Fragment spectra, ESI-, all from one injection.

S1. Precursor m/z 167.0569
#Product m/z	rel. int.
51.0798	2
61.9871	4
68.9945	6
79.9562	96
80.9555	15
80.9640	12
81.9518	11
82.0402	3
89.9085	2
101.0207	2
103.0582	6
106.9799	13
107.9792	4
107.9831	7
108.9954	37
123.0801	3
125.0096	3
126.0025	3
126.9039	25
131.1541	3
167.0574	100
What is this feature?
Reads as inorganic or metal-containing ion. The spectrum may be mixed. Retention 5.4 min. CE 35.

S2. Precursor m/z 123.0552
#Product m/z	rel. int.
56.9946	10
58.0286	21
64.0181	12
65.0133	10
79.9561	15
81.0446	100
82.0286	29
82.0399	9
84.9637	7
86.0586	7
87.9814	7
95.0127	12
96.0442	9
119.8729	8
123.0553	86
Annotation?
Losses from the precursor: C2H2O to 81.0446. Small ions: 96.0442 C5H6NO-, 82.0399 C3H4N3-, 82.0286 C4H4NO-, 81.0446 C4H5N2-, 64.0181 C4H2N-. Retention 5.3 min. CE 35.

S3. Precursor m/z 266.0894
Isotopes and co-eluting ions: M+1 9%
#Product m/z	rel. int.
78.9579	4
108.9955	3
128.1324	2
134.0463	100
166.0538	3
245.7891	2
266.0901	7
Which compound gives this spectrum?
[M-H]- of C10H13N5O4; best candidate, uncertain: Adenosine, Nc1ncnc2c1ncn2C1OC(CO)C(O)C1O. Retention 4.9 min. CE 35.
Peak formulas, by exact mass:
- 134.0463 C5H4N5-
Possible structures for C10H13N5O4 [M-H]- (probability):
- Adenosine, Nc1ncnc2c1ncn2C1OC(CO)C(O)C1O, p=0.52
- 4-(6-aminopurin-9-yl)-2-(hydroxymethyl)oxolane-3,4-diol, Nc1ncnc2c1ncn2C1(O)COC(CO)C1O, p=0.04
- not listed, p=0.44

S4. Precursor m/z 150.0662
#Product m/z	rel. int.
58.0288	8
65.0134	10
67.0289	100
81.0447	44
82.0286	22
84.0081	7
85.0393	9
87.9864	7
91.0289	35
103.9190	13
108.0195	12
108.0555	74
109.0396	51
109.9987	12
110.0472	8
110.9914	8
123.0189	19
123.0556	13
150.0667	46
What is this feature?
Losses from the precursor: C2H2O to 108.0555. Small ions: 123.0556 C6H7N2O-, 109.0396 C5H5N2O-, 108.0555 C5H6N3-, 108.0195 C4H2N3O-, 91.0289 C5H3N2-, 82.0286 C4H4NO-, 81.0447 C4H5N2-, 67.0289 C3H3N2-, 58.0288 C2H4NO-. Retention 5.2 min. CE 35.

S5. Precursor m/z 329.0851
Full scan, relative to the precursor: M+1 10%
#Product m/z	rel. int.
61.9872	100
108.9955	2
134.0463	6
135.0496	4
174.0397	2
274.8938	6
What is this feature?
Unassigned. Retention 4.9 min. CE 35.

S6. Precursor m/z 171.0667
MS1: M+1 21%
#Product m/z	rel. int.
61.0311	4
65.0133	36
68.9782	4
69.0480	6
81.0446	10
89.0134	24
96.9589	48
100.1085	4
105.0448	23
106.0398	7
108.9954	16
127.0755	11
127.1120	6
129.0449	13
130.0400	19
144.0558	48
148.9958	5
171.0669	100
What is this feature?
Losses from the precursor: CO2 to 127.0755. Small ions: 130.0400 C7H4N3-, 129.0449 C8H5N2-, 127.0755 C7H11O2-, 81.0446 C4H5N2-. Retention 5.0 min. CE 35.

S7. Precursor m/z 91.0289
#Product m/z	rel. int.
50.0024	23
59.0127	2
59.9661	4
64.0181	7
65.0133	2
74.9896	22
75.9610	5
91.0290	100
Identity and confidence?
Losses from the precursor: HCN to 64.0181. Small ions: 64.0181 C4H2N-. Retention 5.5 min. CE 35.

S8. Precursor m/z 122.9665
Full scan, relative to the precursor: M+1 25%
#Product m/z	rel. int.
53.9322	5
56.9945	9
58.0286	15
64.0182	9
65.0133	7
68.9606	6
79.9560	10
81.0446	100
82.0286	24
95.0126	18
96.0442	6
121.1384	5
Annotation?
Unassigned. Retention 4.9 min. CE 35.

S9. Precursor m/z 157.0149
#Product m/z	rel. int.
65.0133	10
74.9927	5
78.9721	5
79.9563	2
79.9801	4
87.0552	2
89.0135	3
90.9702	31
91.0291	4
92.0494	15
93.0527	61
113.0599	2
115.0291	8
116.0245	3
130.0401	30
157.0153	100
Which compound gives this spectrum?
Small ions: 92.0494 C6H6N-, 91.0291 C5H3N2-. The spectrum may be mixed. Retention 4.9 min. CE 35.

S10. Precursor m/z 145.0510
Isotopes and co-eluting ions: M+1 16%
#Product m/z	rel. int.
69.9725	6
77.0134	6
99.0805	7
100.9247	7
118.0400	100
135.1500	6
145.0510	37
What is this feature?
C7H5N4-; most likely C7H6N4 as [M-H]-. No structure assigned. Retention 5.3 min. CE 35.
Peak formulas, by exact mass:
- 145.0510 C7H5N4- (precursor)
- 118.0400 C6H4N3-
- 77.0134 C4HN2-

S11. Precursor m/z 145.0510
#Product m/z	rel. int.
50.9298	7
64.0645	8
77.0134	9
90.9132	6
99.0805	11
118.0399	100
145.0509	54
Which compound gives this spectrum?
Losses from the precursor: HCN to 118.0399. Small ions: 118.0399 C6H4N3-. Retention 4.9 min. CE 35.

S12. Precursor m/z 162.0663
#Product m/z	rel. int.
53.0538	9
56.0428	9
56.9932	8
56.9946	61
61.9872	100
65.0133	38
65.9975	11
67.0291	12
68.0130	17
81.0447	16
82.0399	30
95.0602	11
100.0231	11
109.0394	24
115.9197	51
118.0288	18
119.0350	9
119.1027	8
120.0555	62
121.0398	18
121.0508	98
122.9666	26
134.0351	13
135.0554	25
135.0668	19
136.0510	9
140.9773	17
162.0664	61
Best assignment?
Losses from the precursor: C2H2O to 120.0555. Small ions: 121.0508 C5H5N4-, 120.0555 C6H6N3-, 109.0394 C5H5N2O-, 95.0602 C5H7N2-, 82.0399 C3H4N3-, 81.0447 C4H5N2-, 68.0130 C3H2NO-, 67.0291 C3H3N2-. Retention 5.1 min. CE 35.

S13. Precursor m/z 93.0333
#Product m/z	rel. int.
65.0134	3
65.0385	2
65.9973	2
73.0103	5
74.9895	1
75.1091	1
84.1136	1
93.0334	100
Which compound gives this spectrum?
Losses from the precursor: CO to 65.0385. Small ions: 65.0385 C5H5-. Retention 5.5 min. CE 35.

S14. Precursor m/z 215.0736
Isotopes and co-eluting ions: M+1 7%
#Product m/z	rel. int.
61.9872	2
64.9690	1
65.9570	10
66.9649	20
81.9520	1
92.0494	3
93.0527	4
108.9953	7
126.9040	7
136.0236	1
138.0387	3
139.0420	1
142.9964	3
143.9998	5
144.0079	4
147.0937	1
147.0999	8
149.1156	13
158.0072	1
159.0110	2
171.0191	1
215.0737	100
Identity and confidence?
Unknown. Retention 5.4 min. CE 35.

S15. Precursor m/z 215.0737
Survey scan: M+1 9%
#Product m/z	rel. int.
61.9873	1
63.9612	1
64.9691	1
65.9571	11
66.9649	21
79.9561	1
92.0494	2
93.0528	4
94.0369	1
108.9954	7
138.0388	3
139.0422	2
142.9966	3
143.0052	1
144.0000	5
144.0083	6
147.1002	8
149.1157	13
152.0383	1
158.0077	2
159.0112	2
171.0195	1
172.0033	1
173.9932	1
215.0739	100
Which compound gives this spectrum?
No confident match or formula. Retention 5.0 min. CE 35.

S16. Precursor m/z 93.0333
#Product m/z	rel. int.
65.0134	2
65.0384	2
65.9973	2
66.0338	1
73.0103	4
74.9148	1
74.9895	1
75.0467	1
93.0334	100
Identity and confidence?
Losses from the precursor: CO to 65.0384. Small ions: 65.0384 C5H5-. Retention 5.0 min. CE 35.

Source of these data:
Acquired on: Q Exactive
Preparation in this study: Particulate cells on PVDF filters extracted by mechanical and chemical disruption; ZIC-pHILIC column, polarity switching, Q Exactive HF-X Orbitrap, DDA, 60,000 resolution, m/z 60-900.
Sample: material: standard mix of compounds in water; run type: standard; method: HILIC negative mode DDA; chromatography: HILIC; SeQuant ZIC- pHILIC (150 x 2.1mm,5um); sample source: Standards
Data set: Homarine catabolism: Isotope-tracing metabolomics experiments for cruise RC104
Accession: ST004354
